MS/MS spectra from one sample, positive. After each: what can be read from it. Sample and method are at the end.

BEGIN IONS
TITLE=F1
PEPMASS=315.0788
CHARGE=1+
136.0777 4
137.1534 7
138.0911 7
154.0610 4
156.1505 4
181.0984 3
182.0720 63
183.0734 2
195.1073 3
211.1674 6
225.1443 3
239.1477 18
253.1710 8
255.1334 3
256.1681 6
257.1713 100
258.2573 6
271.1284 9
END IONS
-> Ion formula C10H16N2NaO8+; adduct and structure open. A better scan would help confirm this. Some main peaks are unassigned, so the spectrum may be mixed. tR 2.0 min.

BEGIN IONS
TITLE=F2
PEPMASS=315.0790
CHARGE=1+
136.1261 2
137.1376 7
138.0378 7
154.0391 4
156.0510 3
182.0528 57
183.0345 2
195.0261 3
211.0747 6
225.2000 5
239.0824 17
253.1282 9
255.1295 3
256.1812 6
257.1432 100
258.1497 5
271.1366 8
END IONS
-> Ion formula C10H16N2NaO8+; adduct and structure open. A better scan would help confirm this. Some main peaks are unassigned, so the spectrum may be mixed. tR 2.0 min.

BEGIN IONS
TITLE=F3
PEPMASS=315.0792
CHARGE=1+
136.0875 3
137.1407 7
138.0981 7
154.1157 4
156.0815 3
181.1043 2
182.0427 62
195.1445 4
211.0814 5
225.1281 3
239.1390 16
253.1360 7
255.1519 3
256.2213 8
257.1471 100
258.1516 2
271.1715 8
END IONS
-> Ion formula C10H16N2NaO8+; adduct and structure open. A better scan would help confirm this. Some main peaks are unassigned, so the spectrum may be mixed. tR 2.0 min.

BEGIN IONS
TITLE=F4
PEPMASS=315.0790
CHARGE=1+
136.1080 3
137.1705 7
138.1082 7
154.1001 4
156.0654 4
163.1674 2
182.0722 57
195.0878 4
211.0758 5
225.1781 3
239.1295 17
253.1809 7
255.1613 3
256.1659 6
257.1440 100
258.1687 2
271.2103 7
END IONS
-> Tentative composition C10H16N2NaO8+. A better scan would help confirm this. Some main peaks are unassigned, so the spectrum may be mixed. tR 1.9 min.

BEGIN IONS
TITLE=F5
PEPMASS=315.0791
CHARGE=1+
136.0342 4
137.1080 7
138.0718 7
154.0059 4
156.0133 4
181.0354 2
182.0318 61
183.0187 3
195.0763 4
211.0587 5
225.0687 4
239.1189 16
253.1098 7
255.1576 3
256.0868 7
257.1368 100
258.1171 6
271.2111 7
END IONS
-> Tentative composition C10H16N2NaO8+. A better scan would help confirm this. Some main peaks are unassigned, so the spectrum may be mixed. tR 2.0 min.

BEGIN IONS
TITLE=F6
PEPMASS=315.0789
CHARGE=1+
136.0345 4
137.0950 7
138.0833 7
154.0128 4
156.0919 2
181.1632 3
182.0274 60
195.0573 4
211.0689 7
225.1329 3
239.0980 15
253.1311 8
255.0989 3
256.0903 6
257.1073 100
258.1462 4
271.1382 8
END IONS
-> Tentative composition C10H16N2NaO8+. A better scan would help confirm this. Some main peaks are unassigned, so the spectrum may be mixed. tR 1.9 min.

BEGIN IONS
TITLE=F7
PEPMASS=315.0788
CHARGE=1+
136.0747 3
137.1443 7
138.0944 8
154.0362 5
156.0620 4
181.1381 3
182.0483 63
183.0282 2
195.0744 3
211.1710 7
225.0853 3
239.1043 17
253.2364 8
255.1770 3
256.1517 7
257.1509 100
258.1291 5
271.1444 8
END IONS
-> Ion formula C10H16N2NaO8+; adduct and structure open. A better scan would help confirm this. Some main peaks are unassigned, so the spectrum may be mixed. tR 2.0 min.

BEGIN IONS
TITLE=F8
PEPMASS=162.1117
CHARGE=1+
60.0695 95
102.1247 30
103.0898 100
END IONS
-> Tentative composition C7H16NO3+. A better scan would help confirm this. Some main peaks are unassigned, so the spectrum may be mixed. tR 1.9 min.

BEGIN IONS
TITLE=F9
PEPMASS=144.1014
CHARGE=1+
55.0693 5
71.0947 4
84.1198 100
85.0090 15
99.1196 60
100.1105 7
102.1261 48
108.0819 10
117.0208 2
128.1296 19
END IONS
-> Tentative composition C7H14NO2+. A better scan would help confirm this. Some main peaks are unassigned, so the spectrum may be mixed. tR 2.0 min.

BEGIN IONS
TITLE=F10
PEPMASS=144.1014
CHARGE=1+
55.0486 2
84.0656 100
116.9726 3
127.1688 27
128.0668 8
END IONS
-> Tentative composition C7H14NO2+. Some main peaks are unassigned, so the spectrum may be mixed. tR 2.0 min.

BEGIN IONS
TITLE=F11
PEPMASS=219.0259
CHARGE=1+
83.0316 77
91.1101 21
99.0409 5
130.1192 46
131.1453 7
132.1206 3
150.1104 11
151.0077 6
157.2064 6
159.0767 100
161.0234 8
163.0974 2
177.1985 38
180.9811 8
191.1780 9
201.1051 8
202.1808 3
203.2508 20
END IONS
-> Reads as inorganic or metal-containing ion. A better scan would help confirm this. tR 1.9 min.

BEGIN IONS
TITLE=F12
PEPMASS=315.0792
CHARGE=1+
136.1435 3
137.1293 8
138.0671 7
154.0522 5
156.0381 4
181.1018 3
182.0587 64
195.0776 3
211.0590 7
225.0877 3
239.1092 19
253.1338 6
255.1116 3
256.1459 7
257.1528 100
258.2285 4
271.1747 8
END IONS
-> Tentative composition C10H16N2NaO8+. A better scan would help confirm this. Some main peaks are unassigned, so the spectrum may be mixed. tR 2.0 min.

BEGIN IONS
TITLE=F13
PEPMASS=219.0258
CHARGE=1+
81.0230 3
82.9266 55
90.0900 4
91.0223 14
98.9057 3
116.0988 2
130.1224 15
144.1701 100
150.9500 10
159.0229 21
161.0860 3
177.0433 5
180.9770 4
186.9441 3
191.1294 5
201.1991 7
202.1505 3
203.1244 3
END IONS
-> Reads as inorganic or metal-containing ion. A better scan would help confirm this. tR 2.0 min.

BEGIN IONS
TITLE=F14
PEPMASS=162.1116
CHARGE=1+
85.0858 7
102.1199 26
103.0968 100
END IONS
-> Tentative composition C7H16NO3+. A better scan would help confirm this. Some main peaks are unassigned, so the spectrum may be mixed. tR 1.9 min.

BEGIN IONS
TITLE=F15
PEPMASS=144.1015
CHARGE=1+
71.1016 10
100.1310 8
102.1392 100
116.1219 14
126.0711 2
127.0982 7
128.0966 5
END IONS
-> Tentative composition C7H14NO2+. Some main peaks are unassigned, so the spectrum may be mixed. tR 2.0 min.

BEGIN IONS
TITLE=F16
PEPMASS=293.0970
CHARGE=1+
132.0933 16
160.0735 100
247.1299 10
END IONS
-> [M+H]+ of C10H16N2O8, probably EDTA, O=C(O)CN(CCN(CC(=O)O)CC(=O)O)CC(=O)O. A better scan would help confirm this. tR 2.0 min.
Possible structures for C10H16N2O8 [M+H]+ (probability): EDTA, O=C(O)CN(CCN(CC(=O)O)CC(=O)O)CC(=O)O 88% | not listed 12%

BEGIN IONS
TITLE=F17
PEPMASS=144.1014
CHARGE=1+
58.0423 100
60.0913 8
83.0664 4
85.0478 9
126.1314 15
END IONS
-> Tentative composition C7H14NO2+. tR 2.0 min.

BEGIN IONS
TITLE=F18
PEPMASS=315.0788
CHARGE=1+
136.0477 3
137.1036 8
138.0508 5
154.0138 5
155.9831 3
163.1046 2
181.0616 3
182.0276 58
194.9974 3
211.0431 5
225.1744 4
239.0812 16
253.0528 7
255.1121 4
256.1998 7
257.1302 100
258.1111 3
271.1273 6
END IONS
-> Ion formula C10H16N2NaO8+; adduct and structure open. A better scan would help confirm this. Some main peaks are unassigned, so the spectrum may be mixed. tR 1.9 min.

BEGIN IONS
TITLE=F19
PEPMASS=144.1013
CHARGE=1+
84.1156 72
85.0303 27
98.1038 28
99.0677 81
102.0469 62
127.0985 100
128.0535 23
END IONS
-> Tentative composition C7H14NO2+. Some main peaks are unassigned, so the spectrum may be mixed. tR 2.0 min.

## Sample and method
Species: Homo sapiens
Acquired on: LTQ Orbitrap Velos (Thermo Scientific)
Study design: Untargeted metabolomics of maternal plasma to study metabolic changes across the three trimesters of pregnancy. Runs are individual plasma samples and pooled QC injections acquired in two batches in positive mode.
Material: maternal plasma
Project: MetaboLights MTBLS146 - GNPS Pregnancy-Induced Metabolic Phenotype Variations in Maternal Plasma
Keywords: Homo sapiens
